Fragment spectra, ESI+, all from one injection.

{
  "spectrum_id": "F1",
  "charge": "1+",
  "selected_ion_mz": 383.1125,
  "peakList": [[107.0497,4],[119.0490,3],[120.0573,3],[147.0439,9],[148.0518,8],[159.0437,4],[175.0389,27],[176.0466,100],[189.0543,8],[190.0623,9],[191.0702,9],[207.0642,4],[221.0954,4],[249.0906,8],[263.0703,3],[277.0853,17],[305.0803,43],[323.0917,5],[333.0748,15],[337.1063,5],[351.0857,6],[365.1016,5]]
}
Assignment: Ion C21H19O7+, likely [M+H]+ of C21H18O7; structure open. tR 221 s.
Annotated peaks: 147.0439 = C9H7O2+; 175.0389 = C10H7O3+; 176.0466 = C10H8O3+•; 189.0543 = C11H9O3+; 191.0702 = C11H11O3+; 221.0954 = C16H13O+; 249.0906 = C17H13O2+; 277.0853 = C18H13O3+; 305.0803 = C19H13O4+; 323.0917 = C19H15O5+; 351.0857 = C20H15O6+; 365.1016 = C21H17O6+

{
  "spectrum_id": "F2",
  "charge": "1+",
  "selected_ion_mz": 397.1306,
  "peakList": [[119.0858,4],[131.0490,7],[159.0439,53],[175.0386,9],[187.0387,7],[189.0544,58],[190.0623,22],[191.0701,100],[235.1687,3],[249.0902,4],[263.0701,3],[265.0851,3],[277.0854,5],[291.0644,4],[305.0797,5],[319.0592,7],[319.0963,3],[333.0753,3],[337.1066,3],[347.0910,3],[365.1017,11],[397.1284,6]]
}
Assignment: Tentative composition C22H21O7+. tR 221 s.
Annotated peaks: 131.0490 = C9H7O+; 159.0439 = C10H7O2+; 175.0386 = C10H7O3+; 187.0387 = C11H7O3+; 189.0544 = C11H9O3+; 190.0623 = C11H10O3+•; 191.0701 = C11H11O3+; 277.0854 = C18H13O3+; 365.1017 = C21H17O6+; 397.1284 = C22H21O7+ (precursor)

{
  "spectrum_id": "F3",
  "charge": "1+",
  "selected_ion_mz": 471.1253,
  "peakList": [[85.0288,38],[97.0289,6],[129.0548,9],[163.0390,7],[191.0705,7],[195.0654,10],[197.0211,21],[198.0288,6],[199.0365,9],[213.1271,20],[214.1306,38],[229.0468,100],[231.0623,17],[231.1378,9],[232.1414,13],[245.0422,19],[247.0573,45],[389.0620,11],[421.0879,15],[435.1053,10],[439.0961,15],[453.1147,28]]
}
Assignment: Ion C22H24NaO10+, likely [M+Na]+ of C22H24O10; structure open. A better scan would help confirm this. tR 222 s.
Annotated peaks: 85.0288 = C4H5O2+; 97.0289 = C5H5O2+; 129.0548 = C6H9O3+; 163.0390 = C9H7O3+; 191.0705 = C11H11O3+; 195.0654 = C10H11O4+; 197.0211 = C10H6NaO3+; 199.0365 = C10H8NaO3+; 213.1271 = C15H17O+; 229.0468 = C11H10NaO4+; 231.0623 = C11H12NaO4+; 231.1378 = C15H19O2+; 245.0422 = C11H10NaO5+; 247.0573 = C11H12NaO5+; 453.1147 = C22H22NaO9+

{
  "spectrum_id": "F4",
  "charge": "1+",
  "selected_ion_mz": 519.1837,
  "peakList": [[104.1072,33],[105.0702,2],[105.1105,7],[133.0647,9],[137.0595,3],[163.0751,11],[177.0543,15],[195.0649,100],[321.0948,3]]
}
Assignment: Tentative composition C26H31O11+. tR 222 s.
Annotated peaks: 133.0647 = C9H9O+; 163.0751 = C10H11O2+; 177.0543 = C10H9O3+; 195.0649 = C10H11O4+

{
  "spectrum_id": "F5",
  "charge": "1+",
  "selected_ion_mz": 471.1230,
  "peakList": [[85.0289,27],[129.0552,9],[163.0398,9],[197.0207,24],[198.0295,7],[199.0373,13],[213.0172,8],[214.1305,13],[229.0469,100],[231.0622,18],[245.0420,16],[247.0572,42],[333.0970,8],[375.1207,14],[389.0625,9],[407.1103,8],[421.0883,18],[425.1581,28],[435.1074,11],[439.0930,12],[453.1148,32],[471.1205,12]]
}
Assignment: Low-mass fragments fit 129.0552 C6H9O3+, 85.0289 C4H5O2+. tR 223 s.

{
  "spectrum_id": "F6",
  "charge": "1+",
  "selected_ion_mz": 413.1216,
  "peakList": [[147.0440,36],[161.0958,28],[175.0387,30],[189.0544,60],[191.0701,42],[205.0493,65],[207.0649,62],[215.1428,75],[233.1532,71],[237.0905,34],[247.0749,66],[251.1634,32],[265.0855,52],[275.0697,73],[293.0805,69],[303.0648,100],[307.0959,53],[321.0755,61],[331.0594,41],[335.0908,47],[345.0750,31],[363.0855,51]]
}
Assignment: Reads as metal adduct ion. tR 223 s.

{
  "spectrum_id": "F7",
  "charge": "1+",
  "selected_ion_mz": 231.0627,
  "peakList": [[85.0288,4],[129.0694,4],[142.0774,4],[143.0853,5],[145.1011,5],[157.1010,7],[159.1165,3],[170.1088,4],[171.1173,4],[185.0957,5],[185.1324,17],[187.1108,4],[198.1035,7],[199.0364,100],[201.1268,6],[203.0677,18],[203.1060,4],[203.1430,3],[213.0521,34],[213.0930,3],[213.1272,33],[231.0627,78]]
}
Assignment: Ion C11H12NaO4+, likely [M+Na]+ of C11H12O4; structure open. A better scan would help confirm this. tR 223 s.
Annotated peaks: 85.0288 = C4H5O2+; 199.0364 = C10H8NaO3+; 203.0677 = C10H12NaO3+; 213.0521 = C11H10NaO3+; 231.0627 = C11H12NaO4+ (precursor)

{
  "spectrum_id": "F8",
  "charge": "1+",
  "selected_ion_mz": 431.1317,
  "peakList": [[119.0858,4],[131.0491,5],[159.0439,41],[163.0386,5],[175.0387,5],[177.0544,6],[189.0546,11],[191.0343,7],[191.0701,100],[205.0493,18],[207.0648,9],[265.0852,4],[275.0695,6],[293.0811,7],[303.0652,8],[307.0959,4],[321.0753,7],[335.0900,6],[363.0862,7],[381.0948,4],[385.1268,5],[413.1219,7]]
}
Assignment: Reads as calcium adduct ion (CaC16H27N2O9+). tR 224 s.

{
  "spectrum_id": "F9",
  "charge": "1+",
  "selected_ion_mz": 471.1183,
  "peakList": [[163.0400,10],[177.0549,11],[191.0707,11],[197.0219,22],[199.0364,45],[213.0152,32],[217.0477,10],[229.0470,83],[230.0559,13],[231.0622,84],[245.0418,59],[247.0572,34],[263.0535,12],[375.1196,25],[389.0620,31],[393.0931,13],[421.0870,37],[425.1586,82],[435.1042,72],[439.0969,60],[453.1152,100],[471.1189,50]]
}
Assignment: Not annotated. tR 225 s.

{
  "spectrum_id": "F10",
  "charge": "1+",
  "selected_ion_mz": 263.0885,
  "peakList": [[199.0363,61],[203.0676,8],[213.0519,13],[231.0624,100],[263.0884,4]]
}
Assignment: Tentative composition C12H16NaO5+. May be an in-source fragment. tR 225 s.
Annotated peaks: 203.0676 = C10H12NaO3+; 231.0624 = C11H12NaO4+; 263.0884 = C12H16NaO5+ (precursor)

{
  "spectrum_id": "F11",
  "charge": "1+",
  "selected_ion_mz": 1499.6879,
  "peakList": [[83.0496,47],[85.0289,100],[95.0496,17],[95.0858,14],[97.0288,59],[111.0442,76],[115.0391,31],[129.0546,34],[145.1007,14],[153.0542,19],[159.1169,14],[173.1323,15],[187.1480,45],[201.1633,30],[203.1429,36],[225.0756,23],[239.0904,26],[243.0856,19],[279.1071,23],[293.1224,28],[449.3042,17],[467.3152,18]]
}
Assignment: Low-mass fragments fit 173.1323 C13H17+, 159.1169 C12H15+, 129.0546 C6H9O3+, 115.0391 C5H7O3+, 111.0442 C6H7O2+, 97.0288 C5H5O2+, 95.0858 C7H11+, 95.0496 C6H7O+, 85.0289 C4H5O2+, 83.0496 C5H7O+. tR 226 s.

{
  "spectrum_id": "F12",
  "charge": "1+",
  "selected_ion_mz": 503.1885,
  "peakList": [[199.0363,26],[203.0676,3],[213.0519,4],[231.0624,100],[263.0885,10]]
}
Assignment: Tentative composition C24H32NaO10+. tR 226 s.
Annotated peaks: 199.0363 = C10H8NaO3+; 213.0519 = C11H10NaO3+; 231.0624 = C11H12NaO4+; 263.0885 = C12H16NaO5+

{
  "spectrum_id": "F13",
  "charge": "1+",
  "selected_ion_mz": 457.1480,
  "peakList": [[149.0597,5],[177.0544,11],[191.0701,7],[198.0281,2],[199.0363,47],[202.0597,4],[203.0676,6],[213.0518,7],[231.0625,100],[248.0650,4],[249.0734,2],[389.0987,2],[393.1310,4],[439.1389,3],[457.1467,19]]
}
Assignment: Tentative composition C22H26NaO9+. A better scan would help confirm this. tR 227 s.
Annotated peaks: 149.0597 = C9H9O2+; 177.0544 = C10H9O3+; 191.0701 = C11H11O3+; 199.0363 = C10H8NaO3+; 203.0676 = C10H12NaO3+; 213.0518 = C11H10NaO3+; 231.0625 = C11H12NaO4+; 457.1467 = C22H26NaO9+ (precursor)
Chance of each structure for C22H26O9 [M+Na]+: COc1cc(C(=O)C(CO)Oc2c(OC)cc(C=CCO)cc2OC)cc(OC)c1O (in silico), p=0.07; COc1cc(C(O)C(CO)Oc2c(OC)cc(C=CCO)cc2OC)cc2c1OCO2 (in silico), p=0.03; none of these, p=0.90

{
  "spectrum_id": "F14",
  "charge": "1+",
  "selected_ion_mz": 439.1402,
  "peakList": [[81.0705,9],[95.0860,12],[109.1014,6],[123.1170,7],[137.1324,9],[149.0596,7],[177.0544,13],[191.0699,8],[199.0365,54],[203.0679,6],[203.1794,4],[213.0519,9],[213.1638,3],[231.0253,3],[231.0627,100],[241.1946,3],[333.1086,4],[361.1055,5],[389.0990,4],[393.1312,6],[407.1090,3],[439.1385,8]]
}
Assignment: Low-mass fragments fit 137.1324 C10H17+, 123.1170 C9H15+, 109.1014 C8H13+, 95.0860 C7H11+, 81.0705 C6H9+. tR 228 s.

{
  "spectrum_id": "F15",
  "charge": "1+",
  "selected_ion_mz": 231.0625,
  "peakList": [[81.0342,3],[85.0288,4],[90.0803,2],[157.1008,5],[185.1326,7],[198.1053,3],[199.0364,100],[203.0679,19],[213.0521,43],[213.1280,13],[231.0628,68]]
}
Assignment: Tentative composition C11H12NaO4+. tR 229 s.
Annotated peaks: 85.0288 = C4H5O2+; 199.0364 = C10H8NaO3+; 203.0679 = C10H12NaO3+; 213.0521 = C11H10NaO3+; 231.0628 = C11H12NaO4+ (precursor)

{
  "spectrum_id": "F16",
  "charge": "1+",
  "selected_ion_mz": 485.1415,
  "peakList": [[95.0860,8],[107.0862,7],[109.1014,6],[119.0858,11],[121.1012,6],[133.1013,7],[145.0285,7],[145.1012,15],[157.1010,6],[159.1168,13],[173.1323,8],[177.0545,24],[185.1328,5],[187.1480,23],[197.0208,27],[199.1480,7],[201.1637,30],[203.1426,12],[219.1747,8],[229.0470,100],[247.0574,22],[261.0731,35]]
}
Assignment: Tentative composition C23H26NaO10+. A better scan would help confirm this. tR 230 s.
Annotated peaks: 95.0860 = C7H11+; 107.0862 = C8H11+; 109.1014 = C8H13+; 119.0858 = C9H11+; 121.1012 = C9H13+; 133.1013 = C10H13+; 145.0285 = C9H5O2+; 145.1012 = C11H13+; 157.1010 = C12H13+; 159.1168 = C12H15+; 173.1323 = C13H17+; 177.0545 = C10H9O3+; 185.1328 = C14H17+; 187.1480 = C14H19+; 197.0208 = C10H6NaO3+; 199.1480 = C15H19+; 201.1637 = C15H21+; 203.1426 = C14H19O+; 219.1747 = C15H23O+; 229.0470 = C11H10NaO4+; 247.0574 = C11H12NaO5+; 261.0731 = C12H14NaO5+

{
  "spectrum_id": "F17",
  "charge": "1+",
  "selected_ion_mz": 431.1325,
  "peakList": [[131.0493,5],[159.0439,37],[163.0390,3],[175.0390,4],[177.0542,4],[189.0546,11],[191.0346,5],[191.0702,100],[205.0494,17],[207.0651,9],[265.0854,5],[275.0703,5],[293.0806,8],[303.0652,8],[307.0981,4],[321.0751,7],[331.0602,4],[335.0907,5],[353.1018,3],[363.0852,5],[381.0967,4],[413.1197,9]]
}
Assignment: Reads as calcium adduct ion (CaC16H27N2O9+). tR 230 s.

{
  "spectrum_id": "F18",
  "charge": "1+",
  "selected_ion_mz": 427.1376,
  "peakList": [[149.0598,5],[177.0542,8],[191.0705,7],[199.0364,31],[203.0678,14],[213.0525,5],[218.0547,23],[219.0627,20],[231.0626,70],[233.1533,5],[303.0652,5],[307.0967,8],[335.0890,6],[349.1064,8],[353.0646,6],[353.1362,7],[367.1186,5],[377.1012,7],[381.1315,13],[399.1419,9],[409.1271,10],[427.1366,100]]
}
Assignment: Reads as calcium adduct ion (CaC18H26N3O5Na+). tR 231 s.

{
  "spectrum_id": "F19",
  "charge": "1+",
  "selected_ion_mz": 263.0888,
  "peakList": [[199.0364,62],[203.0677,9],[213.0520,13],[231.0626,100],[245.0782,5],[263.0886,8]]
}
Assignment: Ion C12H16NaO5+, likely [M+Na]+ of C12H16O5; structure open. A better scan would help confirm this. tR 231 s.
Annotated peaks: 203.0677 = C10H12NaO3+; 231.0626 = C11H12NaO4+; 245.0782 = C12H14NaO4+; 263.0886 = C12H16NaO5+ (precursor)

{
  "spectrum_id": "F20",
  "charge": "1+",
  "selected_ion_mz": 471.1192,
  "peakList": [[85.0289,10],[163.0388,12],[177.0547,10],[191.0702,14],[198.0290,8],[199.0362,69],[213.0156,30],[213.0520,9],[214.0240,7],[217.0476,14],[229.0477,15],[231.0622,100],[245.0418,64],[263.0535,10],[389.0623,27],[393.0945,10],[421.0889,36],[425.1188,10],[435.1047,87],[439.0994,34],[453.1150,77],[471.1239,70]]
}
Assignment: Low-mass fragments fit 85.0289 C4H5O2+. tR 231 s.

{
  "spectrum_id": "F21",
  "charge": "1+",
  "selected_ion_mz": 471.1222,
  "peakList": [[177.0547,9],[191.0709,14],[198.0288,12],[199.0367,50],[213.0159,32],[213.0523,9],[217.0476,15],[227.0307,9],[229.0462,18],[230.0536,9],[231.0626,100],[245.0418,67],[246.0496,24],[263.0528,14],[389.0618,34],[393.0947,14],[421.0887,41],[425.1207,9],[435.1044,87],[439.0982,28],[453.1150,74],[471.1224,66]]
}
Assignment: Not annotated. tR 232 s.

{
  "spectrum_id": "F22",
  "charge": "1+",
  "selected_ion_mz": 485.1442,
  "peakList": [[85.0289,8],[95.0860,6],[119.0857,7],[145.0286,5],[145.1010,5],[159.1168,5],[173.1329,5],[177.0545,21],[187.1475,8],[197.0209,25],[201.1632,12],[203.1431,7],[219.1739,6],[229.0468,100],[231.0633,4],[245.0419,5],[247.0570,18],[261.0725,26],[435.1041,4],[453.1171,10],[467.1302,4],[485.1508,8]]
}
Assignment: Low-mass fragments fit 119.0857 C9H11+, 95.0860 C7H11+, 85.0289 C4H5O2+. tR 232 s.

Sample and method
Organism or sample type: Stachytarpheta cayennensis
Acquired on: Q Exactive
Preparation in this study: C18 reverse phase LC-MS, Q Exactive, positive electrospray.
Material: plant
Method: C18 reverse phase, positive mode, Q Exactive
Extract: methanol-water (4:1)
Latitude and longitude as deposited: 21.59 N, 157.96 W
Dataset: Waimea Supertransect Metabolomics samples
